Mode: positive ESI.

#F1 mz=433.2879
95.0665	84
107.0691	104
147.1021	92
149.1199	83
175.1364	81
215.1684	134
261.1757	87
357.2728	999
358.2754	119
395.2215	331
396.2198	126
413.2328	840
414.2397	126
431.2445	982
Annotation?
Fragments with one fitting formula: 147.1021 C7H15O3+. No confident formula. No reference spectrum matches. Retention 5.8 min.

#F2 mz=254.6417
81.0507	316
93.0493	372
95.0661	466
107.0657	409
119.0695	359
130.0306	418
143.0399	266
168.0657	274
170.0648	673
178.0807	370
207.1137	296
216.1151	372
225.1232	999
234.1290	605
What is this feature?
No confident formula. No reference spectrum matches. Retention 5.8 min.

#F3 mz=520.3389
80.9283	105
104.0893	341
184.0615	999	C8H10NO4+
186.0641	97
291.1142	107
367.1841	89
395.2224	116
413.2355	204
413.4444	155
431.2457	357
432.2484	210	C21H39NO6P+
449.2532	974
450.2612	273	C21H41NO7P+
467.2718	330
Best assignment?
A weak lead: LPC 18:2, C26H50NO7P, [M+H]+. This scan alone may not settle the call. Estimated probability 0.59. Retention 5.9 min.

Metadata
Instrument: maXis
Study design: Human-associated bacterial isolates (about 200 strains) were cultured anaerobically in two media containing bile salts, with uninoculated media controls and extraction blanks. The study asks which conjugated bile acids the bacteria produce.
Time: 72 h anaerobic incubation
Run type: medium control
Medium: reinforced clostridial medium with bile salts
Extract: methanol
Strain: Lactobacillus jensenii EX849587VC06
Method: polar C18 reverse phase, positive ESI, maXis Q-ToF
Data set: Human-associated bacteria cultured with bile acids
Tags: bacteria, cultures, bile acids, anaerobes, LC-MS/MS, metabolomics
